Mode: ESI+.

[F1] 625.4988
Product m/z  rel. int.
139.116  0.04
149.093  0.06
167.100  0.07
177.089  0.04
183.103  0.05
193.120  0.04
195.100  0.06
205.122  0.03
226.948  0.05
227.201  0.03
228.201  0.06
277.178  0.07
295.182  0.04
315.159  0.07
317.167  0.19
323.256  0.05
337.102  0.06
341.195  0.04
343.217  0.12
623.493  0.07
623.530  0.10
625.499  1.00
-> Tentative composition C35H70NaO7+. This ion alone may not settle the call. Observed at 11.6 min.

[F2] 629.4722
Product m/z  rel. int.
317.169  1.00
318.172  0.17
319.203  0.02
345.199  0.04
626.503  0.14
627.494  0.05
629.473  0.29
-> Tentative composition C39H65O6+. A better scan would help confirm this. Some main peaks are unassigned, so the spectrum may be mixed. Observed at 11.6 min.

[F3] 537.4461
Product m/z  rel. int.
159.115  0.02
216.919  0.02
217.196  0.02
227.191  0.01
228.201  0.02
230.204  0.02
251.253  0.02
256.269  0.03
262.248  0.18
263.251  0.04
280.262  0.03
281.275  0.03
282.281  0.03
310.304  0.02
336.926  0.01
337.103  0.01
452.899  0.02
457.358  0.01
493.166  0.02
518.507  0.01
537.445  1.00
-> Tentative composition C31H62NaO5+. This ion alone may not settle the call. Observed at 11.6 min.

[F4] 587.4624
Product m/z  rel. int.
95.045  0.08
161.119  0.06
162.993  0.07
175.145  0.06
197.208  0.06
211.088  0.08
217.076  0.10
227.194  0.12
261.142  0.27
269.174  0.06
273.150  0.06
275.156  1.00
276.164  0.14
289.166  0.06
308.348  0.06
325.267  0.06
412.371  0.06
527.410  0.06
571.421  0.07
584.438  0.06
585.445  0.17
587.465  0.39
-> Tentative composition C37H63O5+. A better scan would help confirm this. Some main peaks are unassigned, so the spectrum may be mixed. Observed at 11.7 min.

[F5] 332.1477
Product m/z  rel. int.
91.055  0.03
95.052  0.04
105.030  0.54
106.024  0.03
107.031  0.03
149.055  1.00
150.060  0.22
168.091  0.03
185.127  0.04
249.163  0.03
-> The ion is C18H22NO5+. A better scan would help confirm this. Some main peaks are unassigned, so the spectrum may be mixed. Observed at 11.7 min.

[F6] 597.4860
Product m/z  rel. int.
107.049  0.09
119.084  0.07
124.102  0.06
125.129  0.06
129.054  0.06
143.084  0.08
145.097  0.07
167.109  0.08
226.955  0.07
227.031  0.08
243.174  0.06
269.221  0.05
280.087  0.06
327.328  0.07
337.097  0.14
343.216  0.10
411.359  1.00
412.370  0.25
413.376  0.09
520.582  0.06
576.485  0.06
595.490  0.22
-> Tentative composition C39H65O4+. Estimated probability 0.58. Observed at 11.7 min.
Fragment ions: 107.049: C7H7O+ | 129.054: C6H9O3+ | 243.174: C17H23O+ | 411.359: C29H47O+ loss of C10H18O3 | 412.370: C29H48O+• | 413.376: C29H49O+ loss of C10H16O3

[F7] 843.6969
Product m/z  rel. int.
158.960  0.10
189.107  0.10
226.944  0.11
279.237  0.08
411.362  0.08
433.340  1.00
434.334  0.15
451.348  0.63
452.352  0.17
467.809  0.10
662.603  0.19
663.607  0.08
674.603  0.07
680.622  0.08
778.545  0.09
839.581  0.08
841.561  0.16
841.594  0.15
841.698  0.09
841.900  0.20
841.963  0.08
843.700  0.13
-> Tentative composition C58H92NaO2+. A better scan would help confirm this. Observed at 11.7 min.

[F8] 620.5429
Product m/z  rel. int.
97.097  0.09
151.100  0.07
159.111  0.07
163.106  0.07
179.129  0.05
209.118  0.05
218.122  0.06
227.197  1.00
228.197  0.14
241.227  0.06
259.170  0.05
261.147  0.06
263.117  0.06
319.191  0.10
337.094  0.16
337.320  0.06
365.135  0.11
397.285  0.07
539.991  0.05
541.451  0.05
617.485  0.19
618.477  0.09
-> Tentative composition C35H74NO7+. A better scan would help confirm this. Some main peaks are unassigned, so the spectrum may be mixed. Observed at 11.8 min.

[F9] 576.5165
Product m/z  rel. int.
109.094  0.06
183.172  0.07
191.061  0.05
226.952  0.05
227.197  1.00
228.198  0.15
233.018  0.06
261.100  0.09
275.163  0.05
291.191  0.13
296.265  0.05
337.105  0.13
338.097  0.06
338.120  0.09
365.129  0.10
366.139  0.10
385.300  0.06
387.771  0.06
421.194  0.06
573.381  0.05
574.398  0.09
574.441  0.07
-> Tentative composition C33H70NO6+. A better scan would help confirm this. Some main peaks are unassigned, so the spectrum may be mixed. Observed at 11.9 min.

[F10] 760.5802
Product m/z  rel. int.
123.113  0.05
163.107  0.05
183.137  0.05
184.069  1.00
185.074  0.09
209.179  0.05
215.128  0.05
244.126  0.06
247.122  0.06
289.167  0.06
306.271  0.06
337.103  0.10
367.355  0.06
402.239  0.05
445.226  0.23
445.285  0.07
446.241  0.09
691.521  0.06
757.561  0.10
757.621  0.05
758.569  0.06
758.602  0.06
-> Tentative composition C42H83NO8P+. Observed at 12.0 min.

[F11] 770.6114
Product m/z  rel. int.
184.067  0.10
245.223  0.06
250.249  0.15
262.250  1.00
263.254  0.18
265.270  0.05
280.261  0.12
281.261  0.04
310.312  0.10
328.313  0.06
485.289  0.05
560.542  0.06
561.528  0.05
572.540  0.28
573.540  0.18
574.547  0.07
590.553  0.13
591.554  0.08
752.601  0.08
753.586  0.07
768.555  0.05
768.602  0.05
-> The ion is C44H84NO9+. A better scan would help confirm this. Some main peaks are unassigned, so the spectrum may be mixed. Observed at 12.0 min.

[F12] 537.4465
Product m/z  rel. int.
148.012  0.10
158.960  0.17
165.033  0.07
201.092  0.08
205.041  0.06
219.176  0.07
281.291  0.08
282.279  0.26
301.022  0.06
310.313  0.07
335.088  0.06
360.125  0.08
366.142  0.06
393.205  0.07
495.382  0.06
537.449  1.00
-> The ion is C31H62NaO5+. This ion alone may not settle the call. Observed at 12.2 min.

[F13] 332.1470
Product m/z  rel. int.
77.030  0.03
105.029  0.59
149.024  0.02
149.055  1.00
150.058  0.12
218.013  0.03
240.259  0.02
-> Tentative composition C18H22NO5+. A better scan would help confirm this. Some main peaks are unassigned, so the spectrum may be mixed. Observed at 12.2 min.

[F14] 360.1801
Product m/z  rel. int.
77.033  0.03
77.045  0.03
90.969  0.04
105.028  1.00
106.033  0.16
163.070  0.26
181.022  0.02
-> Tentative composition C20H26NO5+. This ion alone may not settle the call. Some main peaks are unassigned, so the spectrum may be mixed. Observed at 12.3 min.

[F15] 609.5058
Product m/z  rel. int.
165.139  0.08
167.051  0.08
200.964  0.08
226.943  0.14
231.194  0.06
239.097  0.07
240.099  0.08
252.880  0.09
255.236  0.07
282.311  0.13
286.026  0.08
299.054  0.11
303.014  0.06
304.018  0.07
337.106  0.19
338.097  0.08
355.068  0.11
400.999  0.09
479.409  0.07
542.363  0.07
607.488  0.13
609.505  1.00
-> Tentative composition C37H69O6+. A better scan would help confirm this. Observed at 12.3 min.

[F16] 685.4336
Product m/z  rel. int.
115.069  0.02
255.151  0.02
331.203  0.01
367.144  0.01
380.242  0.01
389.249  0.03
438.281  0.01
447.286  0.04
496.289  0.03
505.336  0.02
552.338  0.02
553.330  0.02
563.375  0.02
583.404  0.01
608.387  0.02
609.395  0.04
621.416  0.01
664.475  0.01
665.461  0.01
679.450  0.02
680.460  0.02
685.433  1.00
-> The ion is C42H63NaO4P+. This ion alone may not settle the call. Observed at 12.5 min.

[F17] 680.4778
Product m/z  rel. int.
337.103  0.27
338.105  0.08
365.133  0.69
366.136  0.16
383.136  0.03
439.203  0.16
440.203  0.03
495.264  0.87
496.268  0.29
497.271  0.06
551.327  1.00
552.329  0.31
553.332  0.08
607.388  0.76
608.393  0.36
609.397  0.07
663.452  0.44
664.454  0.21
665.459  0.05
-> [M+NH4]+ of C42H63O4P, probably Tris(2,4-di-tert-butylphenyl)phosphate, CC(C)(C)c1ccc(OP(=O)(Oc2ccc(C(C)(C)C)cc2C(C)(C)C)Oc2ccc(C(C)(C)C)cc2C(C)(C)C)c(C(C)(C)C)c1. Likely class: Organic phosphoric acids and derivatives. A better scan would help confirm this. Estimated probability 0.75. Observed at 12.6 min.
Fragment ions: 439.203: C26H32O4P+ | 495.264: C30H40O4P+ loss of C12H27N | 551.327: C34H48O4P+ loss of C8H19N | 607.388: C38H56O4P+ loss of C4H11N | 663.452: C42H64O4P+ loss of NH3
Ranked candidates for C42H63O4P [M+NH4]+: Tris(2,4-di-tert-butylphenyl)phosphate, CC(C)(C)c1ccc(OP(=O)(Oc2ccc(C(C)(C)C)cc2C(C)(C)C)Oc2ccc(C(C)(C)C)cc2C(C)(C)C)c(C(C)(C)C)c1, p=0.75 | none of these, p=0.25

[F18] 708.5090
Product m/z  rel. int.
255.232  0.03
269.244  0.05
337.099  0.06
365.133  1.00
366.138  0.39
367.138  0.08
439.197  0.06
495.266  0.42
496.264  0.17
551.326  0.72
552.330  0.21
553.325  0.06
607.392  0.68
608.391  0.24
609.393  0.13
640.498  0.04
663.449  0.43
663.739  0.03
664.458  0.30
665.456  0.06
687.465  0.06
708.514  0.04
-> Losses from the precursor: C2H7N to 663.449. Ranked ion formulas (unconfirmed): C44H71NO4P+ (69% of fragment height). Observed at 12.6 min.

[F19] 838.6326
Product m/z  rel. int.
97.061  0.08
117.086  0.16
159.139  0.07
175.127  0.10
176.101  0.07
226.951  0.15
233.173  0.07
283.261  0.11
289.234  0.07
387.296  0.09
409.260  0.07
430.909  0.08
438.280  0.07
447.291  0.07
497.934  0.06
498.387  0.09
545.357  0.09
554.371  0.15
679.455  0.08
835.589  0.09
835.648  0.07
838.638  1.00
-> Tentative composition C46H89NNaO10+. This ion alone may not settle the call. Observed at 12.6 min.

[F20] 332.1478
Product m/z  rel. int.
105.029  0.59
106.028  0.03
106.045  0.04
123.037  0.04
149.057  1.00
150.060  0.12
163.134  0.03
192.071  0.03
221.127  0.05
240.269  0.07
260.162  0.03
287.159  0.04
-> Tentative composition C18H22NO5+. A better scan would help confirm this. Some main peaks are unassigned, so the spectrum may be mixed. Observed at 12.7 min.

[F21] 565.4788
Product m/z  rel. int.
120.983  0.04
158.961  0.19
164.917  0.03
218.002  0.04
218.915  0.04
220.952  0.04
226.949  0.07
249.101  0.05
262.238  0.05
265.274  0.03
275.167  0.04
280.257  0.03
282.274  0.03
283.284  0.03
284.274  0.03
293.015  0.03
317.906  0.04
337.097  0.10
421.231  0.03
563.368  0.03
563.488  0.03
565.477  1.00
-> Tentative composition C33H66NaO5+. This ion alone may not settle the call. Observed at 12.7 min.

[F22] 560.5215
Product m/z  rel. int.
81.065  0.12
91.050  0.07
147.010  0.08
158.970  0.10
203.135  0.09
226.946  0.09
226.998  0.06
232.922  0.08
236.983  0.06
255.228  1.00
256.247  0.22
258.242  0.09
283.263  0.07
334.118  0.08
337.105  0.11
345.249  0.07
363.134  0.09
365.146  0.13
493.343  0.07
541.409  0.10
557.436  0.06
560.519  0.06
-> Tentative composition C33H70NO5+. A better scan would help confirm this. Some main peaks are unassigned, so the spectrum may be mixed. Observed at 12.9 min.

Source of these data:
Species: Homo sapiens
MS platform: maXis
Study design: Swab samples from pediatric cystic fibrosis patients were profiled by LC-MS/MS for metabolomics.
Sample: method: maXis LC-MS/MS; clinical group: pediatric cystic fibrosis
Title: Pediatric CF samples
